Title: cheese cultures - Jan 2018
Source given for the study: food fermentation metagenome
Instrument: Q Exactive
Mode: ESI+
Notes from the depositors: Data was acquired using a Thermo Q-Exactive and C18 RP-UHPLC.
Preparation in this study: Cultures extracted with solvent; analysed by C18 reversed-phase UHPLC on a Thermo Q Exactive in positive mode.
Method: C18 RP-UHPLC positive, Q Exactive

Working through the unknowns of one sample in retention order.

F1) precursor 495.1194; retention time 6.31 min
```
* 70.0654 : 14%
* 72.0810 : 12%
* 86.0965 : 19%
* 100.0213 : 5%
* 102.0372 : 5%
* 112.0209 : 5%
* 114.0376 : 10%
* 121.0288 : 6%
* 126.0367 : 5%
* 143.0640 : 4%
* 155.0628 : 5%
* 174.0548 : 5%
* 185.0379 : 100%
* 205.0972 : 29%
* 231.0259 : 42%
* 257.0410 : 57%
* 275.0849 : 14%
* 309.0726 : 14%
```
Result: Low-mass fragments fit 86.0965 C5H12N+, 72.0810 C4H10N+, 70.0654 C4H8N+. Possible markers: 86.0965 (leucine or isoleucine immonium). No formula scored well. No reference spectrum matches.

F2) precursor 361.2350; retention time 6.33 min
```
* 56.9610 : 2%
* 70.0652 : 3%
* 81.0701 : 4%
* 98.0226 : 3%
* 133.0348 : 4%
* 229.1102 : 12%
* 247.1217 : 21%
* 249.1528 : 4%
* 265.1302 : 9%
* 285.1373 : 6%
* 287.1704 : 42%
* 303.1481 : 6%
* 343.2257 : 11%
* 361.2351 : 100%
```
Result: Neutral losses: H2O to 343.2257. Low-mass fragments fit 81.0701 C6H9+, 70.0652 C4H8N+. No formula scored well. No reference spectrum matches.

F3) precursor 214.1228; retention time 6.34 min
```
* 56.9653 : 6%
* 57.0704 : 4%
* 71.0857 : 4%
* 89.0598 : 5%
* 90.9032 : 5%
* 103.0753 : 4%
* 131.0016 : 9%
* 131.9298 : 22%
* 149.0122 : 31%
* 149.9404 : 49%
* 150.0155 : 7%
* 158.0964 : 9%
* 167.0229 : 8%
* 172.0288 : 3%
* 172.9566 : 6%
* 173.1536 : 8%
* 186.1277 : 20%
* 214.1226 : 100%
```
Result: Neutral losses: CO to 186.1277. Low-mass fragments fit 158.0964 C11H12N+, 57.0704 C4H9+. No formula scored well. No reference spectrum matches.

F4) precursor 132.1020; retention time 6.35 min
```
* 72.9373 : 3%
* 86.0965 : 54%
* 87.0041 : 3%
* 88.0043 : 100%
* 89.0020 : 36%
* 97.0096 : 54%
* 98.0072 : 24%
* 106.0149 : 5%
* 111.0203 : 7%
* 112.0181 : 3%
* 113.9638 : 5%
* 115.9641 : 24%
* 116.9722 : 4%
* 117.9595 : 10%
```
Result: Composition C6H14NO2+; not identified further. Much of the strong signal is not assigned to this ion.

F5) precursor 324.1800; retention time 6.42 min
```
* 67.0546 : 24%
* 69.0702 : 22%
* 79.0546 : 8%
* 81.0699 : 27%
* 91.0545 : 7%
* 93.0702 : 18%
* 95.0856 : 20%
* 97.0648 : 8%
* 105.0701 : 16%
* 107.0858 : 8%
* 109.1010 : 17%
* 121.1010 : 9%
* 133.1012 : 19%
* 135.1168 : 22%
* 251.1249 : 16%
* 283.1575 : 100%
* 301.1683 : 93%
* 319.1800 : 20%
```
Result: Low-mass fragments fit 135.1168 C10H15+, 133.1012 C10H13+, 121.1010 C9H13+, 109.1010 C8H13+, 107.0858 C8H11+, 105.0701 C8H9+, 97.0648 C6H9O+, 95.0856 C7H11+, 93.0702 C7H9+, 91.0545 C7H7+, 81.0699 C6H9+, 79.0546 C6H7+, 69.0702 C5H9+, 67.0546 C5H7+. No formula scored well. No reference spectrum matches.

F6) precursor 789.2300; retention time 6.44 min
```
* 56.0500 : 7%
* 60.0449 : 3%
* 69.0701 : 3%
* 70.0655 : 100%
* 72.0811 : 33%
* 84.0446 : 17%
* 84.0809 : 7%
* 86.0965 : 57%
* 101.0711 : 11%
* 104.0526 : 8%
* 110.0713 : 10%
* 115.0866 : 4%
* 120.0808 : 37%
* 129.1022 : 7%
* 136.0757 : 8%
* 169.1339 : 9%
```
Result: Low-mass fragments fit 169.1339 C9H17N2O+, 136.0757 C8H10NO+, 129.1022 C6H13N2O+, 120.0808 C8H10N+, 110.0713 C5H8N3+, 101.0711 C4H9N2O+, 86.0965 C5H12N+, 84.0809 C5H10N+, 84.0446 C4H6NO+, 72.0811 C4H10N+, 70.0655 C4H8N+, 56.0500 C3H6N+. Possible markers: 120.0808 (phenylalanine immonium), 84.0446 (glutamate or glutamine fragment), 70.0655 (proline immonium). No formula scored well. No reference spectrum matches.

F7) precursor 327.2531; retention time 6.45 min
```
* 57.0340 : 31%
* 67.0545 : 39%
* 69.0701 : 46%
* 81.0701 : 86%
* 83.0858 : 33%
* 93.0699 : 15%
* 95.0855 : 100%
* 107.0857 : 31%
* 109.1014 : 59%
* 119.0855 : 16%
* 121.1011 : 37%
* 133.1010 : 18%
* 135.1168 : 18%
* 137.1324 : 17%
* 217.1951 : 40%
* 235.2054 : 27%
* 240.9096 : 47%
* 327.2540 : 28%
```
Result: Low-mass fragments fit 137.1324 C10H17+, 135.1168 C10H15+, 121.1011 C9H13+, 119.0855 C9H11+, 109.1014 C8H13+, 107.0857 C8H11+, 95.0855 C7H11+, 93.0699 C7H9+, 83.0858 C6H11+, 81.0701 C6H9+, 69.0701 C5H9+, 67.0545 C5H7+, 57.0340 C3H5O+. No formula scored well. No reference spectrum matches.

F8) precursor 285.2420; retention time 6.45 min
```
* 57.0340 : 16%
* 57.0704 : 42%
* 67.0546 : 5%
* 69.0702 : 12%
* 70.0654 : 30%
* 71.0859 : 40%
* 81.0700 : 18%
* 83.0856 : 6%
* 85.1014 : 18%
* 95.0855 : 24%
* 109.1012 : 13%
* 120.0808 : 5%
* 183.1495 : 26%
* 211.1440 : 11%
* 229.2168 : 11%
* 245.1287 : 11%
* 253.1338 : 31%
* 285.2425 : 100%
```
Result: Low-mass fragments fit 109.1012 C8H13+, 95.0855 C7H11+, 85.1014 C6H13+, 83.0856 C6H11+, 81.0700 C6H9+, 71.0859 C5H11+, 70.0654 C4H8N+, 69.0702 C5H9+, 67.0546 C5H7+, 57.0704 C4H9+, 57.0340 C3H5O+. Possible markers: 70.0654 (proline immonium). No formula scored well. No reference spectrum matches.

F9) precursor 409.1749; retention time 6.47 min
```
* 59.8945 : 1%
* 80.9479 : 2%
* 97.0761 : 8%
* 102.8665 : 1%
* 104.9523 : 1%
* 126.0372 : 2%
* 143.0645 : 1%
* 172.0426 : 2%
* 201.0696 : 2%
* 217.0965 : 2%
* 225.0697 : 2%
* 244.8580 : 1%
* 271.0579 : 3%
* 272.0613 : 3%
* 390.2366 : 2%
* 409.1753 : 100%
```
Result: Ion formula probably C21H26N2NaO5+. Another ion of the same compound would help confirm this.

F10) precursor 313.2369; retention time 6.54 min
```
* 57.0341 : 70% C3H5O+
* 57.0704 : 40% C4H9+
* 67.0546 : 38% C5H7+
* 69.0702 : 56% C5H9+
* 81.0700 : 72% C6H9+
* 83.0858 : 42% C6H11+
* 84.9599 : 37%
* 85.0650 : 41% C5H9O+
* 95.0855 : 93% C7H11+
* 97.1013 : 80% C7H13+
* 109.1013 : 80% C8H13+
* 123.1170 : 72% C9H15+
* 192.9113 : 56%
* 203.1786 : 43% C15H23+
* 248.9010 : 100%
* 257.2111 : 71% C15H29O3+
* 266.9104 : 61%
* 313.2365 : 86% C18H33O4+ (precursor)
```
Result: Composition C18H33O4+; not identified further.

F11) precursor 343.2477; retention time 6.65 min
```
* 67.0545 : 9% C5H7+
* 71.0494 : 8% C4H7O+
* 71.0857 : 78% C5H11+
* 81.0699 : 8% C6H9+
* 83.0856 : 15% C6H11+
* 84.9598 : 9%
* 93.0698 : 8% C7H9+
* 95.0857 : 8% C7H11+
* 99.0804 : 100% C6H11O+
* 107.0855 : 16% C8H11+
* 119.0857 : 16% C9H11+
* 121.1011 : 8% C9H13+
* 135.1168 : 65% C10H15+
* 137.0961 : 10% C9H13O+
* 153.1271 : 27% C10H17O+
* 233.1898 : 16% C16H25O+
* 251.2000 : 43% C16H27O2+
* 325.2365 : 38% C19H33O4+
```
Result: Tentatively the lipid MG 16:2;O (C19H34O5, [M+H]+).

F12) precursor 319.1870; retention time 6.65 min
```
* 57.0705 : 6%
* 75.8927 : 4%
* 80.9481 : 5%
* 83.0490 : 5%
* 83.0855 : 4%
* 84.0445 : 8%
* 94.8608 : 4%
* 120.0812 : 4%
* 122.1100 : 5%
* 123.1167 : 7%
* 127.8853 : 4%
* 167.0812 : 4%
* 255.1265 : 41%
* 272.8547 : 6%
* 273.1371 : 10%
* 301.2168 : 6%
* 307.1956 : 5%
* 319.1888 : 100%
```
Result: Low-mass fragments fit 123.1167 C9H15+, 84.0445 C4H6NO+, 83.0855 C6H11+, 83.0490 C5H7O+, 57.0705 C4H9+. Possible markers: 84.0445 (glutamate or glutamine fragment). No formula scored well. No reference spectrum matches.

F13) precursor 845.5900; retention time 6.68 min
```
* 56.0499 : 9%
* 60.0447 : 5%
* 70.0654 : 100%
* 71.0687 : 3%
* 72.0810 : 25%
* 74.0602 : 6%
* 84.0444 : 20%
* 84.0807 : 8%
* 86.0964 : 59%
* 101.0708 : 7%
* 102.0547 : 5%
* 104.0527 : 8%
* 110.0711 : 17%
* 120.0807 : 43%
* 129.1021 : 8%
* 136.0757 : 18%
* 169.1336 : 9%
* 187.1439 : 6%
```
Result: Low-mass fragments fit 169.1336 C9H17N2O+, 136.0757 C8H10NO+, 129.1021 C6H13N2O+, 120.0807 C8H10N+, 110.0711 C5H8N3+, 102.0547 C4H8NO2+, 101.0708 C4H9N2O+, 86.0964 C5H12N+, 84.0807 C5H10N+, 84.0444 C4H6NO+, 74.0602 C3H8NO+, 72.0810 C4H10N+, 70.0654 C4H8N+, 60.0447 C2H6NO+, 56.0499 C3H6N+. Possible markers: 136.0757 (tyrosine immonium), 120.0807 (phenylalanine immonium), 110.0711 (histidine immonium). No formula scored well. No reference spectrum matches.

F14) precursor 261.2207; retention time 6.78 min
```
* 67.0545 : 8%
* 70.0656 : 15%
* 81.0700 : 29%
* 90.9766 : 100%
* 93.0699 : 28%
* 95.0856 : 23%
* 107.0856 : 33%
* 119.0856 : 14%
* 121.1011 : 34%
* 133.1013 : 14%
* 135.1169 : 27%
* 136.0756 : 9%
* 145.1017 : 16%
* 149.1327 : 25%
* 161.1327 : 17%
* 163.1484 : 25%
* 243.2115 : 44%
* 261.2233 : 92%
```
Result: Neutral losses: H2O to 243.2115. Low-mass fragments fit 163.1484 C12H19+, 161.1327 C12H17+, 149.1327 C11H17+, 145.1017 C11H13+, 135.1169 C10H15+, 133.1013 C10H13+, 121.1011 C9H13+, 119.0856 C9H11+, 107.0856 C8H11+, 95.0856 C7H11+, 93.0699 C7H9+, 81.0700 C6H9+, 67.0545 C5H7+. No formula scored well. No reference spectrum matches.

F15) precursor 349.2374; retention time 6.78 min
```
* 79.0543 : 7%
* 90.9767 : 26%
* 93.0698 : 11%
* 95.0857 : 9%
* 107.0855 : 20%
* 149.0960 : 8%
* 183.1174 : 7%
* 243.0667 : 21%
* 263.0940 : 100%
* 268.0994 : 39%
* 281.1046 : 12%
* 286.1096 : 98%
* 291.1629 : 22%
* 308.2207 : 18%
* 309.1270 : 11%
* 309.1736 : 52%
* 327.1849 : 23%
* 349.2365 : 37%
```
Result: Ion formula probably C21H33O4+. Much of the strong signal is not assigned to this ion.

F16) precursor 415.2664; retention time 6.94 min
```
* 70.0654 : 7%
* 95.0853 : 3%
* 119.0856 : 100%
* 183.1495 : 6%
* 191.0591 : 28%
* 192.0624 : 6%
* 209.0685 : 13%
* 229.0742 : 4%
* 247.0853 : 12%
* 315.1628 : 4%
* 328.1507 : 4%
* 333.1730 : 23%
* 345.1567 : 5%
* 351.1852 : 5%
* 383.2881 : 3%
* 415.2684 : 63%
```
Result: Low-mass fragments fit 119.0856 C9H11+, 70.0654 C4H8N+. No formula scored well. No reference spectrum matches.

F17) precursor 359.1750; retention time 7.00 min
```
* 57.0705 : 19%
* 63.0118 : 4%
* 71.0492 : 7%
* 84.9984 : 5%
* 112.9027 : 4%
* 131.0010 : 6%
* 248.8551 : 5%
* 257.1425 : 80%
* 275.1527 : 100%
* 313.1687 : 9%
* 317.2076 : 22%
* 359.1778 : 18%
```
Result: Reads as metal adduct ion.

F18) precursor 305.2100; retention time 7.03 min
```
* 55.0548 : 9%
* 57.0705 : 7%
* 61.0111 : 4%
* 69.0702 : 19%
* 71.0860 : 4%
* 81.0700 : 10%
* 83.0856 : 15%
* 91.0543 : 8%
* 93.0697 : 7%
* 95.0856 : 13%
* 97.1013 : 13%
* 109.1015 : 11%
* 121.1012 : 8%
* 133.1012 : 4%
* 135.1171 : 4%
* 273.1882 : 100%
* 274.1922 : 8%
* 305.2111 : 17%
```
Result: Ion formula probably C19H29O3+. Much of the strong signal is not assigned to this ion.

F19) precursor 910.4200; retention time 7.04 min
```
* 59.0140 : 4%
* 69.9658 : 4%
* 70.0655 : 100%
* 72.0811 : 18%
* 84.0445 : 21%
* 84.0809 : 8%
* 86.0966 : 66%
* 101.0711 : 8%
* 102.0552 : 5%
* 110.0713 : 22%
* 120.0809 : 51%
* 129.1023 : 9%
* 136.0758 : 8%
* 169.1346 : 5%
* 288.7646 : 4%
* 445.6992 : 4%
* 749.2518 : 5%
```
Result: Low-mass fragments fit 136.0758 C8H10NO+, 129.1023 C6H13N2O+, 120.0809 C8H10N+, 110.0713 C5H8N3+, 102.0552 C4H8NO2+, 101.0711 C4H9N2O+, 86.0966 C5H12N+, 84.0809 C5H10N+, 84.0445 C4H6NO+, 72.0811 C4H10N+, 70.0655 C4H8N+. Possible markers: 120.0809 (phenylalanine immonium), 110.0713 (histidine immonium), 86.0966 (leucine or isoleucine immonium). No formula scored well. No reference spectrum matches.

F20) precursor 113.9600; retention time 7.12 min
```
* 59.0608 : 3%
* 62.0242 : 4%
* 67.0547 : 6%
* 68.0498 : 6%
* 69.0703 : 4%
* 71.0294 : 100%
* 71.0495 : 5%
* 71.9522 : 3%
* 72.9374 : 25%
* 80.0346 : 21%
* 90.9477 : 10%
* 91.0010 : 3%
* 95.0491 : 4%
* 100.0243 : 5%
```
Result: No formula scored well. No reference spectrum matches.

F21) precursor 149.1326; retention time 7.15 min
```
* 56.0500 : 17%
* 67.0546 : 10% C5H7+
* 69.0702 : 6% C5H9+
* 79.0546 : 21% C6H7+
* 81.0699 : 24% C6H9+
* 93.0699 : 62% C7H9+
* 95.0311 : 6%
* 104.0529 : 19%
* 105.0331 : 22%
* 107.0856 : 54% C8H11+
* 108.0556 : 7%
* 109.0760 : 15%
* 110.0840 : 7%
* 121.0286 : 13%
* 121.0763 : 7%
* 121.1012 : 27% C9H13+
* 133.0317 : 14%
* 149.1325 : 100% C11H17+ (precursor)
```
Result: Composition C11H17+; not identified further. This scan alone may not settle the call.

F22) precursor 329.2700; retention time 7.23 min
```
* 57.0340 : 43% C3H5O+
* 57.0704 : 9% C4H9+
* 61.0290 : 8% C2H5O2+
* 69.0703 : 10% C5H9+
* 74.0603 : 9%
* 81.0700 : 32% C6H9+
* 83.0857 : 17% C6H11+
* 95.0856 : 16% C7H11+
* 107.0854 : 10% C8H11+
* 117.0547 : 100% C5H9O3+
* 120.0655 : 9%
* 121.1011 : 10% C9H13+
* 123.1166 : 10% C9H15+
* 129.0546 : 10% C6H9O3+
* 135.1174 : 8% C10H15+
* 149.1327 : 8% C11H17+
* 219.2104 : 10% C16H27+
* 237.2223 : 8% C16H29O+
```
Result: Ion C19H37O4+, likely [M+H]+ of C19H36O4; structure open.

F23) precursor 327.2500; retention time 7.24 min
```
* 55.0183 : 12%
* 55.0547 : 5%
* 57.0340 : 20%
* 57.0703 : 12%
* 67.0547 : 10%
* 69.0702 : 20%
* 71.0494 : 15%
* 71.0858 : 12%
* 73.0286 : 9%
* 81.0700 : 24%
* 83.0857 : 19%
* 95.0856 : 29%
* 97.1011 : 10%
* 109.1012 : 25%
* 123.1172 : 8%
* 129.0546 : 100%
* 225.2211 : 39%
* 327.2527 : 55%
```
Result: Low-mass fragments fit 123.1172 C9H15+, 109.1012 C8H13+, 97.1011 C7H13+, 95.0856 C7H11+, 83.0857 C6H11+, 81.0700 C6H9+, 73.0286 C3H5O2+, 71.0858 C5H11+, 71.0494 C4H7O+, 69.0702 C5H9+, 67.0547 C5H7+, 57.0703 C4H9+, 57.0340 C3H5O+, 55.0547 C4H7+, 55.0183 C3H3O+. No formula scored well. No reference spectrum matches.

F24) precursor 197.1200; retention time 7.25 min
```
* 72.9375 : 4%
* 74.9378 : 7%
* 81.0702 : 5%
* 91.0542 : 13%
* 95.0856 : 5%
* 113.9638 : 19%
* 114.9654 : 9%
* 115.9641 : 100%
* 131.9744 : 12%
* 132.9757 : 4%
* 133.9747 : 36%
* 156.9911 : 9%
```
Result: Reads as inorganic or metal-containing ion.

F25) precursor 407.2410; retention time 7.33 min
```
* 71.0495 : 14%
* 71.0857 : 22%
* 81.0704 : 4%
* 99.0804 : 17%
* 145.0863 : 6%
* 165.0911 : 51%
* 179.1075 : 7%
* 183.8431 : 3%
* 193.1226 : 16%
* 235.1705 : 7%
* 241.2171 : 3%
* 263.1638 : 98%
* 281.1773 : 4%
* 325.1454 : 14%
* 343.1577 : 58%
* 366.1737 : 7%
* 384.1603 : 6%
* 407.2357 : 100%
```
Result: Low-mass fragments fit 145.0863 C7H13O3+, 99.0804 C6H11O+, 71.0857 C5H11+, 71.0495 C4H7O+. No formula scored well. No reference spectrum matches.
